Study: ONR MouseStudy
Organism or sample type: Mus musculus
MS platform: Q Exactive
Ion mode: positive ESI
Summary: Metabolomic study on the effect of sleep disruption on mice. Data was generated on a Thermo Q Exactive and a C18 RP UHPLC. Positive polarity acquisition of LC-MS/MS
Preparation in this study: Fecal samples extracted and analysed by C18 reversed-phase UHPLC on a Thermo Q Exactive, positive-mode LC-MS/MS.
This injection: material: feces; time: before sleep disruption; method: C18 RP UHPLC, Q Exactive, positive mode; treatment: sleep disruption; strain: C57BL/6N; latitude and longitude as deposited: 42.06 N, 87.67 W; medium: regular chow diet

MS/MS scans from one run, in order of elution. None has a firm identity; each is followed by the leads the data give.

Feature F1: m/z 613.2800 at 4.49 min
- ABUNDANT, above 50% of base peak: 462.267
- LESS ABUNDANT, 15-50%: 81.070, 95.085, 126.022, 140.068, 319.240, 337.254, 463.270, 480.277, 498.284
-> [M+NH4]+ of C26H45NO10S2; a weak lead is 3-Sulfocholyltaurine, CC(CCC(=O)NCCS(=O)(=O)O)C1CCC2C3C(O)CC4CC(OS(=O)(=O)O)CCC4(C)C3CC(O)C12C or something close to it. Likely class: Steroids and steroid derivatives. Confidence 0.52.
Assigned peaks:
- 81.070: C6H9+
- 95.085: C7H11+
- 126.022: C2H8NO3S+
- 462.267: C22H40NO9+
Structure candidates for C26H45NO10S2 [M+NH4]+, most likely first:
- 3-Sulfocholyltaurine, CC(CCC(=O)NCCS(=O)(=O)O)C1CCC2C3C(O)CC4CC(OS(=O)(=O)O)CCC4(C)C3CC(O)C12C (0.27)
- CC(CCC(=O)NCCS(=O)(=O)O)C1CCC2C3C(OS(=O)(=O)O)CC4CC(O)CCC4(C)C3CC(O)C12C (0.14)
- CC(CCC(=O)NCCS(=O)(=O)O)C1CCC2C3C(O)CC4CC(O)CCC4(C)C3CC(OS(=O)(=O)O)C12C (in silico) (0.03)
- something else (0.56)

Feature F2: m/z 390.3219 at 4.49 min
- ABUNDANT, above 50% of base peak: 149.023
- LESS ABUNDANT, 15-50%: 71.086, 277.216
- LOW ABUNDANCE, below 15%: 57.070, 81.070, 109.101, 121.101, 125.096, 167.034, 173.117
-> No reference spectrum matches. Formula: undetermined. By mass alone: 109.101 C8H13+, 81.070 C6H9+, 71.086 C5H11+, 57.070 C4H9+.

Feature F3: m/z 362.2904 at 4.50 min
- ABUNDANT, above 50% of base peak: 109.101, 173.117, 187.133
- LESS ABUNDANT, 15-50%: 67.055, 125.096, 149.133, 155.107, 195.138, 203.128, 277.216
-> Likely formula C19H36O5 ([M+NH4]+, ion C19H40NO5+). Likely class: Fatty Acyls. Confidence 0.98.
Assigned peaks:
- 67.055: C5H7+
- 109.101: C8H13+
- 125.096: C8H13O+
- 149.133: C11H17+
- 155.107: C9H15O2+
- 173.117: C9H17O3+
- 187.133: C10H19O3+
- 195.138: C12H19O2+
- 203.128: C10H19O4+
- 277.216: C18H29O2+

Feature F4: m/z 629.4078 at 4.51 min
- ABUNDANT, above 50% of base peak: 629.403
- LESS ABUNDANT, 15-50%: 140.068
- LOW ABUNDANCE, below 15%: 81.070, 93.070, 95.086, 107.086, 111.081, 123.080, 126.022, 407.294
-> Best ion formula, uncertain: C37H57O8+. A better scan would help confirm this.

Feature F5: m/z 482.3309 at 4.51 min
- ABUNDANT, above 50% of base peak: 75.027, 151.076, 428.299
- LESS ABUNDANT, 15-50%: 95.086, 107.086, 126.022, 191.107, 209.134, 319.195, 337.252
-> [M+H]+ of C27H47NO4S; a weak lead is CSCCNC(=O)CCC(C)C1CCC2C3C(O)CC4CC(O)CCC4(C)C3CC(O)C12C or something close to it. Likely class: Steroids and steroid derivatives. Confidence 0.52.
Assigned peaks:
- 75.027: C3H7S+
- 95.086: C7H11+
- 107.086: C8H11+
- 126.022: C2H8NO3S+
- 151.076: C9H11O2+
- 191.107: C12H15O2+
- 209.134: C16H17+
- 319.195: C16H31O4S+
- 337.252: C24H33O+
- 428.299: C27H42NOS+
Structure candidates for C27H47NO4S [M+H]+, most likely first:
- CSCCNC(=O)CCC(C)C1CCC2C3C(O)CC4CC(O)CCC4(C)C3CC(O)C12C (0.40)
- CSCCNC(=O)CCC(C)C1CCC2C3C(O)C(O)C4CC(O)CCC4(C)C3CCC12C (0.13)
- something else (0.47)

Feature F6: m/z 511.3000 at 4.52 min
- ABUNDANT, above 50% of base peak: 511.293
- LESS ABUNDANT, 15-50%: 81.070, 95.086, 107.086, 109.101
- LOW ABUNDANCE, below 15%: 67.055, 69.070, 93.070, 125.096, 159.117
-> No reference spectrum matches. Formula candidates: C26H43N2O8+ (score 0.12, explains 100%). By mass alone: 159.117 C12H15+, 109.101 C8H13+, 107.086 C8H11+, 95.086 C7H11+, 93.070 C7H9+, 81.070 C6H9+, 69.070 C5H9+, 67.055 C5H7+.

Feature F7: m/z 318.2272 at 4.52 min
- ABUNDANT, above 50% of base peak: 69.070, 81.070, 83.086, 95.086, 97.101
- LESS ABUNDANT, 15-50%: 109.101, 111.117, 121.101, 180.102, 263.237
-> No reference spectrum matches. Formula candidates: C16H32NO5+ (score 0.52, explains 85%). If C16H32NO5+: fragment formulas: 111.117 C8H15+, 109.101 C8H13+, 97.101 C7H13+, 95.086 C7H11+, 83.086 C6H11+, 81.070 C6H9+, 69.070 C5H9+.

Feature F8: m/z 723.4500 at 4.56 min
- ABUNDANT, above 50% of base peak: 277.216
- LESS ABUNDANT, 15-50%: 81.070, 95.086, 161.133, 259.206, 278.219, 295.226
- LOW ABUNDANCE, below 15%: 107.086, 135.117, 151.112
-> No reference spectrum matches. Formula candidates: C36H67O14+ (score 0.17, explains 94%). By mass alone: 161.133 C12H17+, 135.117 C10H15+, 107.086 C8H11+, 95.086 C7H11+, 81.070 C6H9+.

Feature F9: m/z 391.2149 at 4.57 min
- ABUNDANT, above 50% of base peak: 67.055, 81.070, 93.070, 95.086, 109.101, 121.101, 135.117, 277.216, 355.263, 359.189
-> Best ion formula, uncertain: C19H35O6S+. Another ion of the same compound would help confirm this. Confidence 0.75.
Assigned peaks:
- 67.055: C5H7+
- 81.070: C6H9+
- 93.070: C7H9+
- 95.086: C7H11+
- 109.101: C8H13+
- 135.117: C10H15+
- 277.216: C18H29O2+
- 359.189: C18H31O5S+

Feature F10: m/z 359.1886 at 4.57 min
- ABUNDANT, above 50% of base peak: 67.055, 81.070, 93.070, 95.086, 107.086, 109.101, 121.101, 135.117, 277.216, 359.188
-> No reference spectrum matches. Formula candidates: C18H31O5S+ (score 0.26, explains 100%). By mass alone: 135.117 C10H15+, 109.101 C8H13+, 107.086 C8H11+, 95.086 C7H11+, 93.070 C7H9+, 81.070 C6H9+, 67.055 C5H7+.

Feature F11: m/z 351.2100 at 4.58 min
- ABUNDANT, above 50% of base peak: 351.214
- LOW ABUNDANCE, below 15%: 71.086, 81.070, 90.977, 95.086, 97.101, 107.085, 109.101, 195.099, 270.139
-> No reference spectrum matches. Formula candidates: C19H31N2O2S+ (score 0.09, explains 80%). By mass alone: 109.101 C8H13+, 107.085 C8H11+, 97.101 C7H13+, 95.086 C7H11+, 81.070 C6H9+, 71.086 C5H11+.

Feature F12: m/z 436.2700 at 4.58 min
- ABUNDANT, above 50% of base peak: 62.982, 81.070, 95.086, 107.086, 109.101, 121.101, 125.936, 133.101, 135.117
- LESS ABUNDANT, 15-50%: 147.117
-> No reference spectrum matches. Formula candidates: C24H38NO6+ (score 0.28, explains 85%). By mass alone: 147.117 C11H15+, 135.117 C10H15+, 133.101 C10H13+, 109.101 C8H13+, 107.086 C8H11+, 95.086 C7H11+, 81.070 C6H9+.

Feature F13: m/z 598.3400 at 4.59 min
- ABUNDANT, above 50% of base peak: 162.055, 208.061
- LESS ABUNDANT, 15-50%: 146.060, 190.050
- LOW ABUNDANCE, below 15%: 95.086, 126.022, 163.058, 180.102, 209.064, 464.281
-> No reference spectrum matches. Formula candidates: C31H52NO8S+ (score 0.16, explains 96%). By mass alone: 95.086 C7H11+.

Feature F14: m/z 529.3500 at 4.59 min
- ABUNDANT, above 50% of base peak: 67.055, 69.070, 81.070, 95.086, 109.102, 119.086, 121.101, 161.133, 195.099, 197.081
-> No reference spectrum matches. Formula: undetermined. By mass alone: 161.133 C12H17+, 119.086 C9H11+, 109.102 C8H13+, 95.086 C7H11+, 81.070 C6H9+, 69.070 C5H9+, 67.055 C5H7+.

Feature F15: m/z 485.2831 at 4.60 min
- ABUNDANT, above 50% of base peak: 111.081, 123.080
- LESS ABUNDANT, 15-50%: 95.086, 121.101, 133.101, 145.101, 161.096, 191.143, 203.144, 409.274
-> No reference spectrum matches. Formula candidates: C28H41N2O3S+ (score 0.10, explains 100%). By mass alone: 145.101 C11H13+, 133.101 C10H13+, 95.086 C7H11+.

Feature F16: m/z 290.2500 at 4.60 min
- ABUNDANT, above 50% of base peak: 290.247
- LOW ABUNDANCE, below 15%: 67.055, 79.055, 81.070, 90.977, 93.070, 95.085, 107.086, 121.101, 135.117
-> Best ion formula, uncertain: C19H32NO+. Confidence 0.79.
Assigned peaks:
- 67.055: C5H7+
- 79.055: C6H7+
- 81.070: C6H9+
- 93.070: C7H9+
- 95.085: C7H11+
- 107.086: C8H11+
- 135.117: C10H15+
- 290.247: C19H32NO+ precursor

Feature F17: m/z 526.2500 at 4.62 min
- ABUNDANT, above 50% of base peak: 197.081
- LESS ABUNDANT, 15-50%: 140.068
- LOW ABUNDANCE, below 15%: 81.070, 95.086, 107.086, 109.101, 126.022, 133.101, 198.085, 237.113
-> Best ion formula, uncertain: C26H40NO8S+. A better scan would help confirm this. Confidence 0.64.
Assigned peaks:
- 81.070: C6H9+
- 95.086: C7H11+
- 107.086: C8H11+
- 109.101: C8H13+
- 126.022: C2H8NO3S+
- 133.101: C10H13+
- 197.081: C10H13O4+
- 237.113: C13H17O4+

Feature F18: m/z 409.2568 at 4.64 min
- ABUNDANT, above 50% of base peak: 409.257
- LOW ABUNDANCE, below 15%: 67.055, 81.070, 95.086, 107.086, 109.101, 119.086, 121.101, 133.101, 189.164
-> Likely formula C21H38O6 ([M+Na]+, ion C21H38NaO6+). Another ion of the same compound would help confirm this. Confidence 0.75.
Assigned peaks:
- 67.055: C5H7+
- 81.070: C6H9+
- 95.086: C7H11+
- 107.086: C8H11+
- 109.101: C8H13+
- 119.086: C9H11+
- 133.101: C10H13+
- 189.164: C14H21+
- 409.257: C21H38NaO6+ precursor

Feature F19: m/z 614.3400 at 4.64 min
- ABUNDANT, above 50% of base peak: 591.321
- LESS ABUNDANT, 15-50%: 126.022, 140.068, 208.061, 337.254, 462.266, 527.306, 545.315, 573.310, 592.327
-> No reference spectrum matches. Formula: undetermined.

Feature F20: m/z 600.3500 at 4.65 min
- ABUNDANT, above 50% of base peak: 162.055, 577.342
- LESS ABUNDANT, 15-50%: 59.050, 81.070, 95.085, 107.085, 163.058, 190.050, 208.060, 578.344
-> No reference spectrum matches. Formula: undetermined. By mass alone: 107.085 C8H11+, 95.085 C7H11+, 81.070 C6H9+, 59.050 C3H7O+.

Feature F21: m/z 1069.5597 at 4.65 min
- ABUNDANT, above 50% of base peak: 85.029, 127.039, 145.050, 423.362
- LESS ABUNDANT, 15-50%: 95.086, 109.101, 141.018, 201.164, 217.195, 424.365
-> Likely Soyasaponin bg, CC1=C(O)C(=O)CC(OC2CC(C)(C)CC3C4=CCC5C6(C)CCC(OC7OC(C(=O)O)C(O)C(O)C7OC7OC(CO)C(O)C(O)C7OC7OC(C)C(O)C(O)C7O)C(C)(CO)C6CCC5(C)C4(C)CCC23C)O1 or a close isomer (C54H84O21, [M+H]+). Confidence 0.90.
Assigned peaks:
- 85.029: C4H5O2+
- 95.086: C7H11+
- 109.101: C8H13+
- 127.039: C6H7O3+
- 141.018: C6H5O4+
- 145.050: C6H9O4+
- 201.164: C15H21+
- 217.195: C16H25+
- 423.362: C30H47O+
Structure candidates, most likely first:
- Soyasaponin bg, CC1=C(O)C(=O)CC(OC2CC(C)(C)CC3C4=CCC5C6(C)CCC(OC7OC(C(=O)O)C(O)C(O)C7OC7OC(CO)C(O)C(O)C7OC7OC(C)C(O)C(O)C7O)C(C)(CO)C6CCC5(C)C4(C)CCC23C)O1 as [M+H]+ (0.21)
- Primulic acid, CC1OC(OC2C(OC3CCC4(C)C(CCC5(C)C4CC=C4C6CC(C)(C)CCC6(CO)C(O)CC45C)C3(C)C)OC(C(=O)O)C(OC3OC(COC4OC(CO)C(O)C(O)C4O)C(O)C(O)C3O)C2O)C(O)C(O)C1O as [M+H-2H2O]+ (0.03)
- something else (0.76)

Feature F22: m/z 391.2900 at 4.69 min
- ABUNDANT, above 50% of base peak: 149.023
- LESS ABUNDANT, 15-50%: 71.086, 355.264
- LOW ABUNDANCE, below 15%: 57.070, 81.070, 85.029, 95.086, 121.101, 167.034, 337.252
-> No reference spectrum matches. Formula: undetermined. By mass alone: 95.086 C7H11+, 85.029 C4H5O2+, 81.070 C6H9+, 71.086 C5H11+, 57.070 C4H9+.

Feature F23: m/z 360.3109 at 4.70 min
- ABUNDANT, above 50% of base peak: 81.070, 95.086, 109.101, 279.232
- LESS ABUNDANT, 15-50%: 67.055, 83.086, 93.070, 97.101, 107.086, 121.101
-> Likely formula C20H38O4 ([M+NH4]+, ion C20H42NO4+). Confidence 0.85.
Assigned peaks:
- 67.055: C5H7+
- 81.070: C6H9+
- 83.086: C6H11+
- 93.070: C7H9+
- 95.086: C7H11+
- 97.101: C7H13+
- 107.086: C8H11+
- 109.101: C8H13+
- 279.232: C18H31O2+

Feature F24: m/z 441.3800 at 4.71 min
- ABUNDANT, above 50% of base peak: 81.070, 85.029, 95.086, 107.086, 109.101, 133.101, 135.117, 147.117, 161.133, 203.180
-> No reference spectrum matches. Formula candidates: C24H49N4O3+ (score 0.82, explains 100%). The first would be C24H48N4O3 as [M+H]+. If C24H49N4O3+: main product ions: 203.180 C15H23+, 161.133 C12H17+, 147.117 C11H15+, 135.117 C10H15+, 133.101 C10H13+, 109.101 C8H13+, 107.086 C8H11+, 95.086 C7H11+, 85.029 C4H5O2+, 81.070 C6H9+.

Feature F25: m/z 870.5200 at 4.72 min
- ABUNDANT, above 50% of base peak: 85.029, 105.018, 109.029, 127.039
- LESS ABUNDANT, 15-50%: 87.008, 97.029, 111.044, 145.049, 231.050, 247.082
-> Likely formula C45H72O15 ([M+NH4]+, ion C45H76NO15+). Likely class: Prenol lipids. A better scan would help confirm this. Confidence 0.87.
Assigned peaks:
- 85.029: C4H5O2+
- 87.008: C3H3O3+
- 97.029: C5H5O2+
- 105.018: C3H5O4+
- 109.029: C6H5O2+
- 111.044: C6H7O2+
- 127.039: C6H7O3+
- 145.049: C6H9O4+
- 231.050: C9H11O7+
- 247.082: C10H15O7+

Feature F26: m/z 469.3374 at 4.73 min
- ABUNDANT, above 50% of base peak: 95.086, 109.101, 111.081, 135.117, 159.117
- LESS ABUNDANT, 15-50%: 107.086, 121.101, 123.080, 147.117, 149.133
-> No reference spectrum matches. Formula candidates: C23H49O9+ (score 0.62, explains 100%); C24H45N4O5+ (score 0.09, explains 100%). The first would be C23H48O9 as [M+H]+. If C23H49O9+: fragments: 159.117 C12H15+, 149.133 C11H17+, 147.117 C11H15+, 135.117 C10H15+, 123.080 C8H11O+, 111.081 C7H11O+, 109.101 C8H13+, 107.086 C8H11+, 95.086 C7H11+.

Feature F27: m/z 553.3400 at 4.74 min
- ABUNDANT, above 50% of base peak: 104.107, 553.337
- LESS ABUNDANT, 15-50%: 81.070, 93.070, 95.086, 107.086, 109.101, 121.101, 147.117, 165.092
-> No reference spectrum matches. Formula candidates: C29H50N2O6P+ (score 0.10, explains 100%). By mass alone: 147.117 C11H15+, 109.101 C8H13+, 107.086 C8H11+, 104.107 C5H14NO+, 95.086 C7H11+, 93.070 C7H9+, 81.070 C6H9+. Possible markers: 104.107 (choline).

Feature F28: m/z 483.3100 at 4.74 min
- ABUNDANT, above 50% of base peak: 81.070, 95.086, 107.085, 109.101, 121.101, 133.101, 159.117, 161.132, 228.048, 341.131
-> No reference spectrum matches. Formula: undetermined. By mass alone: 161.132 C12H17+, 159.117 C12H15+, 133.101 C10H13+, 109.101 C8H13+, 107.085 C8H11+, 95.086 C7H11+, 81.070 C6H9+.

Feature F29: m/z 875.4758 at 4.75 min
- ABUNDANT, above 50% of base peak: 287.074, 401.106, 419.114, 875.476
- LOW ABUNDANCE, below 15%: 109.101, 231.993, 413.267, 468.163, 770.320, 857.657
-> Best ion formula, uncertain: C45H72NaO15+. Confidence 0.79.
Assigned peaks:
- 109.101: C8H13+
- 287.074: C10H16NaO8+
- 875.476: C45H72NaO15+ precursor

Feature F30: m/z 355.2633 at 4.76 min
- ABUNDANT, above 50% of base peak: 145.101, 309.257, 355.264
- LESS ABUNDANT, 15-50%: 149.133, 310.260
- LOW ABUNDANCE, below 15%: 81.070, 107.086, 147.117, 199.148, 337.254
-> [M+H-2H2O]+ of C24H38O4, probably 12-Ketolithocholic acid, CC(CCC(=O)O)C1CCC2C3CCC4CC(O)CCC4(C)C3CC(=O)C12C. Likely class: Steroids and steroid derivatives. Confidence 0.71.
Assigned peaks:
- 81.070: C6H9+
- 107.086: C8H11+
- 145.101: C11H13+
- 147.117: C11H15+
- 149.133: C11H17+
- 199.148: C15H19+
- 309.257: C23H33+
- 337.254: C24H33O+
- 355.264: C24H35O2+ precursor
Structure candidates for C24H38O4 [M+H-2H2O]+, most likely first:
- 12-Ketolithocholic acid, CC(CCC(=O)O)C1CCC2C3CCC4CC(O)CCC4(C)C3CC(=O)C12C (0.71)
- something else (0.29)

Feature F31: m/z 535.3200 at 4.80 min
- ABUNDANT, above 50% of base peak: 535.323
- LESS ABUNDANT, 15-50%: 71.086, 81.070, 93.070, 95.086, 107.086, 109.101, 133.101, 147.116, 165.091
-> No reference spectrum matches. Formula: undetermined. By mass alone: 147.116 C11H15+, 133.101 C10H13+, 109.101 C8H13+, 107.086 C8H11+, 95.086 C7H11+, 93.070 C7H9+, 81.070 C6H9+, 71.086 C5H11+.

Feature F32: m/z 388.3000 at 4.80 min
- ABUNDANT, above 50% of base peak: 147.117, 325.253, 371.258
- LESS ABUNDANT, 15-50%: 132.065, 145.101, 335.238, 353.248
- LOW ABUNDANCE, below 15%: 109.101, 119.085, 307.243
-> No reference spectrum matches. Formula: undetermined. By mass alone: 147.117 C11H15+, 145.101 C11H13+, 132.065 C5H10NO3+, 119.085 C9H11+, 109.101 C8H13+.

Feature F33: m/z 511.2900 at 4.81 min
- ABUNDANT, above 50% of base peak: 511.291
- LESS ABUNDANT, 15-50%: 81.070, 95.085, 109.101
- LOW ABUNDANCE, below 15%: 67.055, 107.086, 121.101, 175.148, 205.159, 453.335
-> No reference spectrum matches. Formula candidates: C27H43O9+ (score 0.45, explains 95%). By mass alone: 109.101 C8H13+, 107.086 C8H11+, 95.085 C7H11+, 81.070 C6H9+, 67.055 C5H7+.

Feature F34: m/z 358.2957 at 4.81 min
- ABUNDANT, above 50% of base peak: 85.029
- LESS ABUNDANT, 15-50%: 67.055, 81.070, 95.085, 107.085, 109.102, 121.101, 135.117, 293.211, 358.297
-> Best ion formula, uncertain: C20H40NO4+. Confidence 0.68.
Assigned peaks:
- 67.055: C5H7+
- 81.070: C6H9+
- 85.029: C4H5O2+
- 95.085: C7H11+
- 107.085: C8H11+
- 109.102: C8H13+
- 135.117: C10H15+
- 358.297: C20H40NO4+ precursor
